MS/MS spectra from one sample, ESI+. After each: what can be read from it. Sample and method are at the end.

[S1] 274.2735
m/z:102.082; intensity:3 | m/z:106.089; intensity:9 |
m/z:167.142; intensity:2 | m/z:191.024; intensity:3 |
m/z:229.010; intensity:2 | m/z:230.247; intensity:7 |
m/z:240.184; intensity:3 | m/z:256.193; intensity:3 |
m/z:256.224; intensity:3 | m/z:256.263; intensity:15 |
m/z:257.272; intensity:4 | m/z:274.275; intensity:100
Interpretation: Tentative composition C16H36NO2+. Eluted at 285 s.

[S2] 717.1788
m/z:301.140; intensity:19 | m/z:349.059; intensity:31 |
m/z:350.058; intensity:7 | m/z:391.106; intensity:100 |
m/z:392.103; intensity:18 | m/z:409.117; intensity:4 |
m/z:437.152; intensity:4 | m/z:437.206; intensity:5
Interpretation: Candidate ion formulas, none certain: C29H37N2O17S+ (100% of fragment height). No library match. Eluted at 401 s.

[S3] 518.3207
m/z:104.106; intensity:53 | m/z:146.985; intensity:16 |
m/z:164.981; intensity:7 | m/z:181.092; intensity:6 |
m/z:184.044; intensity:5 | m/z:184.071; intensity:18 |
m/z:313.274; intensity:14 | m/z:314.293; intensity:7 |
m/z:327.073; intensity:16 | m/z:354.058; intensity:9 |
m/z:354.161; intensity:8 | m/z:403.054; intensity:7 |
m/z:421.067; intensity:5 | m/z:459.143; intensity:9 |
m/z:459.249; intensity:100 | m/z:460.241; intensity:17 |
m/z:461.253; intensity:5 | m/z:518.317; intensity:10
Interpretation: Tentatively the lipid LPC 16:0 (C24H50NO7P, [M+Na]+). Estimated probability 0.68. Eluted at 355 s.
Fragment ions: 104.106: C5H14NO+; 146.985: C4H4O4P+; 313.274: C19H37O3+; 459.249: C21H41NaO7P+ (C3H9N lost); 460.241: C20H40NNaO7P+ (C4H10 lost); 518.317: precursor

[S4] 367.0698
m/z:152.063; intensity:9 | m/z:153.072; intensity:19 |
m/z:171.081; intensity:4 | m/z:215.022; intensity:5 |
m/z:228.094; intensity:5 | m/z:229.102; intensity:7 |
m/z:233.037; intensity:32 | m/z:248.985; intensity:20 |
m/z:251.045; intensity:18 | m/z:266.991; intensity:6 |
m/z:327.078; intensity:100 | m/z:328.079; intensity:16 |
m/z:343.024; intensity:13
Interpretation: Likely metal adduct ion. Estimated probability 0.56. Eluted at 360 s.

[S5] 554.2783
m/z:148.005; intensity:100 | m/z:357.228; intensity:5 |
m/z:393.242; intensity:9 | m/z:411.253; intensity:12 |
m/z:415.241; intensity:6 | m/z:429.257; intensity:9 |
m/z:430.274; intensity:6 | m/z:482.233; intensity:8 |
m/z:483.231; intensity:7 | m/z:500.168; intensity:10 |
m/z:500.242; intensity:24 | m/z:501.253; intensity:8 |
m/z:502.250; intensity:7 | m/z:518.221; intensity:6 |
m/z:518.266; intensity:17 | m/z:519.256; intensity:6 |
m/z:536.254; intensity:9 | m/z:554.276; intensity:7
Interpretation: Tentative composition C26H45NNaO8S+. Estimated probability 0.52. Eluted at 209 s.
Fragment ions: 357.228: C19H33O6+ (C7H12NNaO2S lost); 415.241: C23H36NaO5+ (C3H9NO3S lost); 429.257: C24H38NaO5+ (C2H7NO3S lost); 502.250: C24H40NO8S+ (C2H5Na lost); 554.276: precursor

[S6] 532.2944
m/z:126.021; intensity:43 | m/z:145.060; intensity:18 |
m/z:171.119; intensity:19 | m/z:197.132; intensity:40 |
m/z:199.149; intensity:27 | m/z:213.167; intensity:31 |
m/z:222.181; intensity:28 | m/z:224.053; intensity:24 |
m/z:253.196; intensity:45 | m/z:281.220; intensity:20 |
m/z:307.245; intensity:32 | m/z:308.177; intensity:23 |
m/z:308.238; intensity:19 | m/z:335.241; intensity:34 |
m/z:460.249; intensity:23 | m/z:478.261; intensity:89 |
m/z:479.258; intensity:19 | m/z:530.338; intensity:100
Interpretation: Tentative composition C26H46NO8S+. Estimated probability 0.54. Eluted at 284 s.
Structure candidates for C26H45NO8S [M+H]+, most likely first: 5% CC(CCC(=O)NCCS(=O)(=O)O)C1CCC2(O)C3C(O)CC4CC(O)CC(O)C4(C)C3CCC12C; 4% CC(CCC(=O)NCCS(=O)(=O)O)C1CCC2C3C(O)CC4C(O)C(O)CCC4(C)C3CC(O)C12C; 4% CC(CCC(=O)NCCS(=O)(=O)O)C1CCC2C3C(O)C(O)C4CC(O)CCC4(C)C3CC(O)C12C (in silico); 4% CC(CC(O)C(=O)NCCS(=O)(=O)O)C1CC(O)C2C3C(O)CC4CC(O)CCC4(C)C3CCC12C; 83% other
Fragment ions: 126.021: C2H8NO3S+; 171.119: C10H19S+; 197.132: C15H17+; 213.167: C13H25S+; 224.053: C14H10NS+; 308.238: C19H34NS+; 460.249: C26H38NO4S+ (H8O4 lost); 478.261: C26H40NO5S+ (3 H2O lost)

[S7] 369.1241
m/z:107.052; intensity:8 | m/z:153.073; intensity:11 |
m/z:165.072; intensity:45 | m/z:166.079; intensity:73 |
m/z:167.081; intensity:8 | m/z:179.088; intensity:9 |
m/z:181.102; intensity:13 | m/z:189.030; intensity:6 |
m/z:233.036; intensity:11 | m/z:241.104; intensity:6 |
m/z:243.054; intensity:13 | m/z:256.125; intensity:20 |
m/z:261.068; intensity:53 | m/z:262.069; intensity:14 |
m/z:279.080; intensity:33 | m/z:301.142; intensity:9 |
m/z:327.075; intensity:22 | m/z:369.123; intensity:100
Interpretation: Ion formula C21H22O4P+; adduct and structure open. Eluted at 403 s.

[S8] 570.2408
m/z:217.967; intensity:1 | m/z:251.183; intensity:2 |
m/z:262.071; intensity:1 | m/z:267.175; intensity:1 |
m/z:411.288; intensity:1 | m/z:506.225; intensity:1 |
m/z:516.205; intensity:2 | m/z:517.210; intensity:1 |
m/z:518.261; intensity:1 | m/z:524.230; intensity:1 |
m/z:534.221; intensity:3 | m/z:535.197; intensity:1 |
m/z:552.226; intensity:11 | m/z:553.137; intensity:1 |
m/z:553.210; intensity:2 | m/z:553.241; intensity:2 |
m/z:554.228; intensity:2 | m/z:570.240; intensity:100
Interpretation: Neutral losses: 2 H2O to 534.221. Candidate ion formulas, none certain: C23H40NO15+ (79% of fragment height). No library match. Eluted at 241 s.

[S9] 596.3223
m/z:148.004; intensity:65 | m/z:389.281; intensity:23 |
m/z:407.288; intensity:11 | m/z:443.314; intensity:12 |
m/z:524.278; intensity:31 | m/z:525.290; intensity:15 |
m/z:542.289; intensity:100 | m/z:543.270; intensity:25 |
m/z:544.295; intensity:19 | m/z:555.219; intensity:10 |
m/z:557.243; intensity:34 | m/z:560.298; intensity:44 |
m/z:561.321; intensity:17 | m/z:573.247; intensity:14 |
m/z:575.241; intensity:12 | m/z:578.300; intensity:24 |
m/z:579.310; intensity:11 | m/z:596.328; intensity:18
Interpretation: Tentatively CC(CCC(O)C(C)C(=O)NCCS(=O)(=O)O)C1CCC2C3C(O)CC4CC(O)CCC4(C)C3CC(O)C12C or a related isomer (C29H51NO8S, [M+Na]+). Estimated probability 0.59. Eluted at 282 s.
Structure candidates for C29H51NO8S [M+Na]+, most likely first: 15% CC(CCC(O)C(C)C(=O)NCCS(=O)(=O)O)C1CCC2C3C(O)CC4CC(O)CCC4(C)C3CC(O)C12C; 85% other
Fragment ions: 148.004: C2H7NNaO3S+; 525.290: C28H45O7S+ (CH6NNaO lost)

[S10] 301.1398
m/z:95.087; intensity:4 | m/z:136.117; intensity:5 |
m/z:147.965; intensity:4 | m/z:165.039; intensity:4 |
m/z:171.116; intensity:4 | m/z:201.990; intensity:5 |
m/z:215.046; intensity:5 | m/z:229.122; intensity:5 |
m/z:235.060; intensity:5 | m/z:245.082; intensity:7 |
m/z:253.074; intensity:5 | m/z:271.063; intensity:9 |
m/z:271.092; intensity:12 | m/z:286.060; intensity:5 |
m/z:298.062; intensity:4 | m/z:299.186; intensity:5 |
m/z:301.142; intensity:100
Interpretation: Tentative composition C16H22NaO4+. This scan alone may not settle the call. Eluted at 378 s.

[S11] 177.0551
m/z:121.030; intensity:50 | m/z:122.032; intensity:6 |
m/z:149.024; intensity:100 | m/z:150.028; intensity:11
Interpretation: Tentatively Monoethyl phthalate, CCOC(=O)c1ccccc1C(=O)O (C10H10O4, [M+H-H2O]+). This scan alone may not settle the call. Estimated probability 0.54. Eluted at 290 s.
Structure candidates for C10H10O4 [M+H-H2O]+, most likely first: 54% Monoethyl phthalate, CCOC(=O)c1ccccc1C(=O)O; 46% other
Fragment ions: 149.024: C8H5O3+ (C2H4 lost)

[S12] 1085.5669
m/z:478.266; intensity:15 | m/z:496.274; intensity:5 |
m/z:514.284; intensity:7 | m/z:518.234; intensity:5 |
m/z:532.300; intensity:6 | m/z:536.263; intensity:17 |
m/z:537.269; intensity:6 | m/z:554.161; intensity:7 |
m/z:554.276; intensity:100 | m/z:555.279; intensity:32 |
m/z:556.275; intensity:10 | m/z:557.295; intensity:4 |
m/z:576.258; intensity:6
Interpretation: Ion formula C52H90N2NaO16S2+; adduct and structure open. This ion alone may not settle the call. Much of the strong signal is not assigned to this ion. Eluted at 248 s.

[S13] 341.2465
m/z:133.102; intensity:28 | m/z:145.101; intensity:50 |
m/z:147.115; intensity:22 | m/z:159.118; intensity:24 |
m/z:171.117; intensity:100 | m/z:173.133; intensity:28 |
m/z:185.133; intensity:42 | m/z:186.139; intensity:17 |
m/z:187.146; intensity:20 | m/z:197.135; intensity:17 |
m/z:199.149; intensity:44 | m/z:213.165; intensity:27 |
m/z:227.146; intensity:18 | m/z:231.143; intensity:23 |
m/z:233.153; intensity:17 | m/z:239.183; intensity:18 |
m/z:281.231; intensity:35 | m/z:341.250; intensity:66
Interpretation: Likely formula C23H36O4 ([M+H-2H2O]+, ion C23H33O2+). Estimated probability 0.80. Eluted at 277 s.
Structure candidates for C23H36O4 [M+H-2H2O]+, most likely first: 8% CC(CC(=O)O)C1CCC2C3C=CC4CC(O)CCC4(C)C3CC(O)C12C; 3% CC(CC(=O)O)C1C=CC2C3C(O)CC4CC(O)CCC4(C)C3CCC12C (in silico); 89% other
Fragment ions: 133.102: C10H13+; 145.101: C11H13+ (C12H20O2 lost); 147.115: C11H15+ (C12H18O2 lost); 159.118: C12H15+ (C11H18O2 lost); 171.117: C13H15+ (C10H18O2 lost); 173.133: C13H17+ (C10H16O2 lost); 185.133: C14H17+ (C9H16O2 lost); 187.146: C14H19+ (C9H14O2 lost); 199.149: C15H19+ (C8H14O2 lost); 213.165: C16H21+ (C7H12O2 lost); 233.153: C15H21O2+ (C8H12 lost); 341.250: precursor

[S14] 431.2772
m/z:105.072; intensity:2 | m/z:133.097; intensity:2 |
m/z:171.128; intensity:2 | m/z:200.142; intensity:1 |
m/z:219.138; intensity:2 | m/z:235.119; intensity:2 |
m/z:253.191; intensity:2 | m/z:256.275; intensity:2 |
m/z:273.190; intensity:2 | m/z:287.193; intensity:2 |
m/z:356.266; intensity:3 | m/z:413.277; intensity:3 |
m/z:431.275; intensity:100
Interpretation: Ion formula C24H40NaO5+; adduct and structure open. This scan alone may not settle the call. Eluted at 298 s.

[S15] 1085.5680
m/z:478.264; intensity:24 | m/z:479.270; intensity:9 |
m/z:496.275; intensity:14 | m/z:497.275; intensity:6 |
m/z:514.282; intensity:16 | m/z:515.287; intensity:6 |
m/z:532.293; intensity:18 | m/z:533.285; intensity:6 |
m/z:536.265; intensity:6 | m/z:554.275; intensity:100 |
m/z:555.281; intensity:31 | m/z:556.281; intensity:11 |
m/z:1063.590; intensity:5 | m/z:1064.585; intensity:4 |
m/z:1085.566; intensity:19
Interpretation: Tentative composition C52H90N2NaO16S2+. This ion alone may not settle the call. Much of the strong signal is not assigned to this ion. Eluted at 241 s.

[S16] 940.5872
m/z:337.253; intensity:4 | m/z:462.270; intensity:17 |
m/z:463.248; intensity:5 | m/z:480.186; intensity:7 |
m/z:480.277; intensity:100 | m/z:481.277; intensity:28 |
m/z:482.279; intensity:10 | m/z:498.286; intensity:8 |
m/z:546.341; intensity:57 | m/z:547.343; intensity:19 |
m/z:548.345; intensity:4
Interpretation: Tentative composition C52H82N3O12+. This ion alone may not settle the call. Estimated probability 0.76. Eluted at 263 s.
Fragment ions: 337.253: C24H33O+

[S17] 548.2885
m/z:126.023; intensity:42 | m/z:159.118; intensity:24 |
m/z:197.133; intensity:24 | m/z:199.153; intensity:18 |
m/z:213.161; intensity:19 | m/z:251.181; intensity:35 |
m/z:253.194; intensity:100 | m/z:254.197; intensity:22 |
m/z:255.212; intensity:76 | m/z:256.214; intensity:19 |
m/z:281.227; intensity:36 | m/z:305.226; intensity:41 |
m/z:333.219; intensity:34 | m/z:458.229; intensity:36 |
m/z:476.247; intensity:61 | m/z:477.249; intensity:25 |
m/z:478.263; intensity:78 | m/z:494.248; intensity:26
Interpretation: Likely formula C26H45NO9S ([M+H]+, ion C26H46NO9S+). Estimated probability 0.73. Eluted at 227 s.
Fragment ions: 126.023: C2H8NO3S+; 159.118: C12H15+; 197.133: C15H17+; 199.153: C12H23S+; 253.194: C19H25+; 305.226: C23H29+; 333.219: C24H29O+; 476.247: C26H38NO5S+ (H8O4 lost)

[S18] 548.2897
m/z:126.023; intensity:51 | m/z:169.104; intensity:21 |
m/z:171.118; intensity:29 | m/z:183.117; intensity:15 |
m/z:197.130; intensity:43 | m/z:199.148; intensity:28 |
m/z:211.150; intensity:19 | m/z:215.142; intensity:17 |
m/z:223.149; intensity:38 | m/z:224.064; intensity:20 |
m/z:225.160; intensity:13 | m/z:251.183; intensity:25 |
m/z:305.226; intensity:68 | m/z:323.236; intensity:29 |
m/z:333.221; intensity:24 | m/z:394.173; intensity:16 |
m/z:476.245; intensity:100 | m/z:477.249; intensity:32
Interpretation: Tentative composition C26H46NO9S+. This ion alone may not settle the call. Estimated probability 0.81. Eluted at 187 s.
Fragment ions: 126.023: C2H8NO3S+; 169.104: C10H17S+; 171.118: C10H19S+; 183.117: C14H15+; 199.148: C15H19+; 211.150: C13H23S+; 215.142: C15H19O+; 305.226: C23H29+; 323.236: C23H31O+; 333.221: C24H29O+; 476.245: C26H38NO5S+ (H8O4 lost)

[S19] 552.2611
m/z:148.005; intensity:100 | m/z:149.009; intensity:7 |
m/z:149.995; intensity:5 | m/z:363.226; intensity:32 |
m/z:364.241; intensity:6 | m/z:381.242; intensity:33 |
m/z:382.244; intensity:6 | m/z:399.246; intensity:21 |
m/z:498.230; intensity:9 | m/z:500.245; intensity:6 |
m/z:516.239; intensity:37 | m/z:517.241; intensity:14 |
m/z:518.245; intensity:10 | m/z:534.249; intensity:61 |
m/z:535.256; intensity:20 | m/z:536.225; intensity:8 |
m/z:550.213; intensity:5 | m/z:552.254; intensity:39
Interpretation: Likely formula C26H43NO8S ([M+Na]+, ion C26H43NNaO8S+). Estimated probability 0.76. Eluted at 221 s.
Structure candidates for C26H43NO8S [M+Na]+, most likely first: 8% CC(C=CC(=O)NCCS(=O)(=O)O)C1CCC2C3C(O)C(O)C4CC(O)CCC4(C)C3CC(O)C12C; 4% CC(CC(O)C(=O)NCCS(=O)(=O)O)C1CCC2C3C(=O)CC4CC(O)CCC4(C)C3CC(O)C12C (in silico); 88% other
Fragment ions: 399.246: C23H36NaO4+ (C3H7NO4S lost); 534.249: C26H41NNaO7S+ (H2O lost); 536.225: C25H39NNaO8S+ (CH4 lost); 552.254: precursor

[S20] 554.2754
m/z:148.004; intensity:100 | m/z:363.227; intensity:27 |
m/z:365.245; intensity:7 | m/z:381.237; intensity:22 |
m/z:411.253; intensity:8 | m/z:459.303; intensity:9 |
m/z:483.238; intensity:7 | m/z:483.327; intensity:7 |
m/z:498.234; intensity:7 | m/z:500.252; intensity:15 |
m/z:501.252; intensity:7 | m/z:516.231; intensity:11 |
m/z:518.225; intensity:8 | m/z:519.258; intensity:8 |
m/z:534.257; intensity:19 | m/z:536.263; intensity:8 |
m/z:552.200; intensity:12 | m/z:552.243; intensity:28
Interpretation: Tentative composition C26H45NNaO8S+. Estimated probability 0.56. Eluted at 218 s.
Fragment ions: 459.303: C26H44NaO5+ (HNO3S lost); 536.263: C26H43NNaO7S+ (H2O lost)

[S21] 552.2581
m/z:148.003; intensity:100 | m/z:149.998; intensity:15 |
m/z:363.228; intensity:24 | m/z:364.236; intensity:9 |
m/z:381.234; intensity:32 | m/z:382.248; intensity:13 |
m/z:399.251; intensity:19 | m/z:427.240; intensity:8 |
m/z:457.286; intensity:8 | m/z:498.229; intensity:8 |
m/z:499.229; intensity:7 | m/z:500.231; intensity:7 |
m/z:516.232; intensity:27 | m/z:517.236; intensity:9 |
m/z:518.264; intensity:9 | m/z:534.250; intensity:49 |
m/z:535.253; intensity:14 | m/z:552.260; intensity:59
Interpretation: Likely formula C26H43NO8S ([M+Na]+, ion C26H43NNaO8S+). Estimated probability 0.75. Eluted at 220 s.
Structure candidates for C26H43NO8S [M+Na]+, most likely first: 8% CC(C=CC(=O)NCCS(=O)(=O)O)C1CCC2C3C(O)C(O)C4CC(O)CCC4(C)C3CC(O)C12C; 4% CC(CC(O)C(=O)NCCS(=O)(=O)O)C1CCC2C3C(=O)CC4CC(O)CCC4(C)C3CC(O)C12C (in silico); 88% other
Fragment ions: 149.998: C5H5NNaOS+; 499.229: C23H40NaO8S+ (C3H3N lost); 534.250: C26H41NNaO7S+ (H2O lost); 552.260: precursor

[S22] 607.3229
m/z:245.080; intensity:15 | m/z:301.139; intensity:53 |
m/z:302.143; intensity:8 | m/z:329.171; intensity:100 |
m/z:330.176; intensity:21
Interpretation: Tentative composition C34H48NaO8+. This ion alone may not settle the call. Estimated probability 0.69. Eluted at 412 s.
Fragment ions: 301.139: C16H22NaO4+; 329.171: C18H26NaO4+

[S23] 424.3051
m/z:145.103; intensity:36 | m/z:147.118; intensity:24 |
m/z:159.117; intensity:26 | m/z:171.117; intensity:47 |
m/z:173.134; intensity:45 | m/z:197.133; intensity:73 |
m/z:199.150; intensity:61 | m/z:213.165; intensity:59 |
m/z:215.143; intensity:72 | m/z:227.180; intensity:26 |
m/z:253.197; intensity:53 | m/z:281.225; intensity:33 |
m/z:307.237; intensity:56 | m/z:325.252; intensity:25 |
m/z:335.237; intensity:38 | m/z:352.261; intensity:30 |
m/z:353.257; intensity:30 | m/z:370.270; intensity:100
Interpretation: Likely formula C24H41NO5 ([M+H]+, ion C24H42NO5+). Likely class: Steroids and steroid derivatives. Estimated probability 0.84. Eluted at 253 s.
Structure candidates for C24H41NO5 [M+H]+, most likely first: 13% CC(CC(N)C(=O)O)C1CCC2C3C(O)CC4CC(O)CCC4(C)C3CC(O)C12C (in silico); 3% CC(CC(O)C(N)=O)C1CCC2C3C(O)CC4CC(O)CCC4(C)C3CC(O)C12C (in silico); 3% CC(CCC(=O)O)C1CCC2C3C(O)CC4CC(O)CC(N)C4(C)C3CC(O)C12C; 81% other
Fragment ions: 147.118: C11H15+; 159.117: C12H15+; 171.117: C13H15+; 173.134: C13H17+; 197.133: C15H17+; 213.165: C16H21+; 215.143: C15H19O+; 227.180: C17H23+ (C7H19NO5 lost); 281.225: C21H29+ (C3H13NO5 lost); 325.252: C23H33O+ (CH9NO4 lost); 335.237: C24H31O+ (H11NO4 lost); 352.261: C24H34NO+ (H8O4 lost)

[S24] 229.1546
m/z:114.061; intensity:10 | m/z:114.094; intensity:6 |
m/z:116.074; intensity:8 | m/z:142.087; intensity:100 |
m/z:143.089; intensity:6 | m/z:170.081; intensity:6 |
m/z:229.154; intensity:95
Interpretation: Tentatively Tmap, CC(C(=O)N1CCCC1C(=O)[O-])[N+](C)(C)C (C11H20N2O3, [M+H]+). This scan alone may not settle the call. Estimated probability 0.67. Eluted at 17 s.
Structure candidates for C11H20N2O3 [M+H]+, most likely first: 67% Tmap, CC(C(=O)N1CCCC1C(=O)[O-])[N+](C)(C)C; 33% other
Fragment ions: 142.087: C7H12NO2+ (C4H9NO lost); 170.081: C8H12NO3+ (C3H9N lost); 229.154: precursor

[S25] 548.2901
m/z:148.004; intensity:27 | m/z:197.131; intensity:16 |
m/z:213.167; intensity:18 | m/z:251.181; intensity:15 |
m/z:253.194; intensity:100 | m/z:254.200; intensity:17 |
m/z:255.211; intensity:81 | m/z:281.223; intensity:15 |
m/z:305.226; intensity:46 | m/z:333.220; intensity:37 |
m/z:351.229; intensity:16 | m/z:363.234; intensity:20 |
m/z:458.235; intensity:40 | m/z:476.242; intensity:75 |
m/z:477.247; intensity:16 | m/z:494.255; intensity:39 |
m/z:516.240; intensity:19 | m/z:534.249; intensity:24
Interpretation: Likely formula C26H45NO9S ([M+H]+, ion C26H46NO9S+). Estimated probability 0.75. Eluted at 224 s.
Fragment ions: 197.131: C15H17+; 213.167: C13H25S+; 253.194: C19H25+; 255.211: C19H27+; 305.226: C23H29+; 333.220: C24H29O+; 351.229: C24H31O2+ (C2H15NO7S lost); 494.255: C26H40NO6S+ (3 H2O lost)

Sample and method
Source given for the study: animalia
Mass spectrometer: maXis
Preparation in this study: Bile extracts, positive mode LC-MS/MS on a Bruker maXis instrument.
Material: bile
Method: positive mode LC-MS/MS, maXis
Study: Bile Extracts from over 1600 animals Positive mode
Tags: Bile Acids, Animals, Bile Salts
